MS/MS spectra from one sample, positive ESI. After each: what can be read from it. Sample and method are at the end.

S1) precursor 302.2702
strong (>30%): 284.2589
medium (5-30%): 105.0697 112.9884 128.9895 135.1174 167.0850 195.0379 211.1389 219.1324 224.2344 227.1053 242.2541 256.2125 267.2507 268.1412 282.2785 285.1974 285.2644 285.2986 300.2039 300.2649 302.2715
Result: Tentative composition C17H36NO3+. RT 416 s.

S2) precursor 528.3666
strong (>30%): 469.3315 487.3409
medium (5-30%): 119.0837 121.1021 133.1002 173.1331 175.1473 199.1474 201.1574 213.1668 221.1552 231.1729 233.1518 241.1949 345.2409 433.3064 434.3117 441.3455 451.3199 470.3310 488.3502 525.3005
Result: Tentative composition C32H50NO5+. RT 301 s.
Peak assignments: m/z 487.3409 C30H47O5+ loss of C2H3N; m/z 469.3315 C30H45O4+ loss of C2H5NO; m/z 451.3199 C30H43O3+ loss of C2H7NO2; m/z 433.3064 C30H41O2+ loss of C2H9NO3; m/z 345.2409 C22H33O3+; m/z 241.1949 C18H25+; m/z 233.1518 C15H21O2+; m/z 231.1729 C16H23O+; m/z 221.1552 C14H21O2+; m/z 199.1474 C15H19+; m/z 175.1473 C13H19+; m/z 173.1331 C13H17+; m/z 133.1002 C10H13+; m/z 121.1021 C9H13+

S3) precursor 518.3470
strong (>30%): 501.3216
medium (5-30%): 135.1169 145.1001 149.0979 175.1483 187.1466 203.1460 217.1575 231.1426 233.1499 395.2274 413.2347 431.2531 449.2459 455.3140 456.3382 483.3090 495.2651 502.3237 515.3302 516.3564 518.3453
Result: Tentative composition C30H48NO6+. Another ion of the same compound would help confirm this. RT 374 s.
Peak assignments: m/z 518.3453 C30H48NO6+ (precursor); m/z 501.3216 C30H45O6+ loss of NH3; m/z 483.3090 C30H43O5+ loss of H2O + NH3; m/z 455.3140 C29H43O4+ loss of CH5NO2; m/z 217.1575 C15H21O+; m/z 187.1466 C14H19+; m/z 175.1483 C13H19+; m/z 145.1001 C11H13+; m/z 135.1169 C10H15+

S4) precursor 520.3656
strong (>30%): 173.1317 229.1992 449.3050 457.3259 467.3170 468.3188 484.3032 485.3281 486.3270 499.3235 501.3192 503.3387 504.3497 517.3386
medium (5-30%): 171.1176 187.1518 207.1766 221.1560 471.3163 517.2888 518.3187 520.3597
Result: Tentative composition C30H50NO6+. RT 313 s.

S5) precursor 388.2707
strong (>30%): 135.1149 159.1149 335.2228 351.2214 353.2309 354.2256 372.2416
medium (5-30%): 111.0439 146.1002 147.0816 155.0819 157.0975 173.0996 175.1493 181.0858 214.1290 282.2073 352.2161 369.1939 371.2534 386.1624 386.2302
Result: Tentative composition C20H38NO6+. Some main peaks are unassigned, so the spectrum may be mixed. RT 253 s.

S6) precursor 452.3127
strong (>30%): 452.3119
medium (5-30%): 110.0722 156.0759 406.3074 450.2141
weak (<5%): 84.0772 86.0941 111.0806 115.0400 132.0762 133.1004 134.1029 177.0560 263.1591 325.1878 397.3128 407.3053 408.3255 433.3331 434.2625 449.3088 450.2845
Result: Tentative composition C24H42N3O5+. A better scan would help confirm this. RT 270 s.

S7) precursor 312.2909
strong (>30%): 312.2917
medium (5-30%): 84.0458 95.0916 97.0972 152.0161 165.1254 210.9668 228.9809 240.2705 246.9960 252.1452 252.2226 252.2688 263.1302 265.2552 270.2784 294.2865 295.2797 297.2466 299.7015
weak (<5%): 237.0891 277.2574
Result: Tentative composition C19H38NO2+. RT 489 s.

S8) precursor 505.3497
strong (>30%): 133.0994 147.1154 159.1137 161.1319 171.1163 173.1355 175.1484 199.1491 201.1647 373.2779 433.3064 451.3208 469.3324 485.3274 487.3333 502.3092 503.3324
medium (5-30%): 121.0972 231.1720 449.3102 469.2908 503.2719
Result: The ion is C30H49O6+. A better scan would help confirm this. RT 323 s.

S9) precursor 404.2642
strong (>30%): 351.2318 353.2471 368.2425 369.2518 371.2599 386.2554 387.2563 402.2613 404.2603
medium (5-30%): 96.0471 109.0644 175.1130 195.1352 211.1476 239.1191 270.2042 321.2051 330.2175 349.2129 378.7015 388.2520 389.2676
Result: Mass differences fit 2 H2O to 368.2425. RT 259 s.

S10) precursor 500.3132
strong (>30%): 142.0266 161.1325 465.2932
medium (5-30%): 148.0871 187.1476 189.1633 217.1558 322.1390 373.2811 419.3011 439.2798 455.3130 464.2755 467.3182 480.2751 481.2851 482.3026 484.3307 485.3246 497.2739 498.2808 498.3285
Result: Mass differences fit H2O to 482.3026. By mass alone: 161.1325 C12H17+. RT 317 s.

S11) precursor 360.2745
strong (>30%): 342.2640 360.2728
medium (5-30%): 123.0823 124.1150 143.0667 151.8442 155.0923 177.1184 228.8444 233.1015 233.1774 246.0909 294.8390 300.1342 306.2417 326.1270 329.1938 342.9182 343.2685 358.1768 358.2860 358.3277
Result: Tentative composition C19H38NO5+. RT 326 s.

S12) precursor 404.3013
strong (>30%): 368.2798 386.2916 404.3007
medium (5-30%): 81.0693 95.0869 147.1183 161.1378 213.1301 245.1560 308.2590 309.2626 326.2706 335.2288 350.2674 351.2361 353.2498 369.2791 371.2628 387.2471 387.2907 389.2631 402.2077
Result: Tentative composition C21H42NO6+. RT 275 s.
Structure candidates for C21H41NO6 [M+H]+, most likely first: CCCCCCC(=O)CCCCCCCCCC(O)C(O)C(N)(CO)C(=O)O, p=0.38; Mycestericin B, CCCCCCC(O)CCCCCCC=CCC(O)C(O)C(N)(CO)C(=O)O, p=0.13; something else, p=0.49
Peak assignments: m/z 404.3007 C21H42NO6+ (precursor); m/z 386.2916 C21H40NO5+ loss of H2O; m/z 368.2798 C21H38NO4+ loss of 2 H2O; m/z 350.2674 C21H36NO3+ loss of 3 H2O; m/z 326.2706 C19H36NO3+ loss of C2H6O3; m/z 308.2590 C19H34NO2+ loss of C2H8O4; m/z 81.0693 C6H9+

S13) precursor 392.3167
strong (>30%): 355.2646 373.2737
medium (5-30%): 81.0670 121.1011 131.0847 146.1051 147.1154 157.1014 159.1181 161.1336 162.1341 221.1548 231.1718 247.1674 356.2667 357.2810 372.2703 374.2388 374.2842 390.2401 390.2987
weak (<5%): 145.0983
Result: The ion is C24H42NO3+. Some main peaks are unassigned, so the spectrum may be mixed. RT 341 s.

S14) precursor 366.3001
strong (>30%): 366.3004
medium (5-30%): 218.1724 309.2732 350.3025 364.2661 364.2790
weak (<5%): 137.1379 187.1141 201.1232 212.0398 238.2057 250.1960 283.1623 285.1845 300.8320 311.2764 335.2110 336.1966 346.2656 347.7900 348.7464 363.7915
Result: The ion is C20H41NNaO3+. Another ion of the same compound would help confirm this. RT 523 s.

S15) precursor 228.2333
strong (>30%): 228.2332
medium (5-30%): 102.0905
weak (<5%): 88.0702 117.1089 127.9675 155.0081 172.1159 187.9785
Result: Tentative composition C14H30NO+. RT 496 s.

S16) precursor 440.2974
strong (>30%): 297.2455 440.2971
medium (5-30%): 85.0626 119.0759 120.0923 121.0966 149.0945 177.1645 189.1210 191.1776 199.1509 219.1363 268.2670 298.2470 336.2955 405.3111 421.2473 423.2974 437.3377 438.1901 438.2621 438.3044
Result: Tentative composition C22H43NNaO6+. Another ion of the same compound would help confirm this. RT 398 s.

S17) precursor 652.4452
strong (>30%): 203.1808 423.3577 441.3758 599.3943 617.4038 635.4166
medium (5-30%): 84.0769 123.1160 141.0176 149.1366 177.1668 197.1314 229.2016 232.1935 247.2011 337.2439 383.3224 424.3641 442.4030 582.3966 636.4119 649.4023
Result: Tentative composition C36H62NO9+. RT 391 s.
Peak assignments: m/z 636.4119 C35H58NO9+ loss of CH4; m/z 635.4166 C36H59O9+ loss of NH3; m/z 617.4038 C36H57O8+ loss of H2O + NH3; m/z 599.3943 C36H55O7+ loss of 2 H2O + NH3; m/z 582.3966 C32H56NO8+ loss of C4H6O; m/z 442.4030 C30H52NO+; m/z 441.3758 C30H49O2+; m/z 203.1808 C15H23+; m/z 197.1314 C15H17+; m/z 141.0176 C6H5O4+; m/z 123.1160 C9H15+

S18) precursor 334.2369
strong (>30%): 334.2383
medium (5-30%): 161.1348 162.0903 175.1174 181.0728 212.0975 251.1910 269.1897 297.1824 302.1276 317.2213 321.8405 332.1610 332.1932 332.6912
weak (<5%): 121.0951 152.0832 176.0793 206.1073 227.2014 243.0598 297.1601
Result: Tentative composition C20H32NO3+. A better scan would help confirm this. RT 255 s.

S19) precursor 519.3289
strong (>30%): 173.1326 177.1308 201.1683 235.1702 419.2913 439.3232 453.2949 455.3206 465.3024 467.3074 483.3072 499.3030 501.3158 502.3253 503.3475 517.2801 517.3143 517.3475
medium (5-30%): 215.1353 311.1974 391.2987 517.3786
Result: Mass differences fit H2O to 501.3158, 2 H2O to 483.3072. Candidate ion formulas, none certain: C25H47N2O9+, score 0.57. If right, neutral C25H46N2O9, [M+H]+. Assuming C25H47N2O9+: fragments: 501.3158 C25H45N2O8+, 483.3072 C25H43N2O7+, 465.3024 C23H45O9+, 453.2949 C24H41N2O6+, 419.2913 C24H39N2O4+, 311.1974 C16H27N2O4+, 235.1702 C15H23O2+, 173.1326 C13H17+. RT 315 s.

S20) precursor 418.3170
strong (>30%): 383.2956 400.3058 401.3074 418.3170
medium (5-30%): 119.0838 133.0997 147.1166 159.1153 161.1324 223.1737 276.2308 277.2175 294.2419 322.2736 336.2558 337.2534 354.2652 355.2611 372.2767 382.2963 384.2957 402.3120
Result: The ion is C22H44NO6+. RT 397 s.

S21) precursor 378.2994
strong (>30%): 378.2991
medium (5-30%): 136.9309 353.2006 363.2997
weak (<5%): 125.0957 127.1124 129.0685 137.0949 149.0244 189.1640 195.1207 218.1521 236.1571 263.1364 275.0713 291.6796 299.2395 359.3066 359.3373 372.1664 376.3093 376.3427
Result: The ion is C21H41NNaO3+. Another ion of the same compound would help confirm this. RT 524 s.

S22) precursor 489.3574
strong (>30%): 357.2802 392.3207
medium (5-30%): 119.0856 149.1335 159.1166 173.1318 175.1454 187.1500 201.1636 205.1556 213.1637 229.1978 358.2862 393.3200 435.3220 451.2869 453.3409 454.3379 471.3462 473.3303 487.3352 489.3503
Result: Tentative composition C30H49O5+. RT 337 s.
Peak assignments: m/z 471.3462 C30H47O4+ loss of H2O; m/z 435.3220 C30H43O2+ loss of 3 H2O; m/z 357.2802 C24H37O2+; m/z 213.1637 C16H21+; m/z 201.1636 C15H21+; m/z 173.1318 C13H17+; m/z 159.1166 C12H15+; m/z 149.1335 C11H17+; m/z 119.0856 C9H11+

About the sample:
Source: Mus musculus
MS platform: maXis
Preparation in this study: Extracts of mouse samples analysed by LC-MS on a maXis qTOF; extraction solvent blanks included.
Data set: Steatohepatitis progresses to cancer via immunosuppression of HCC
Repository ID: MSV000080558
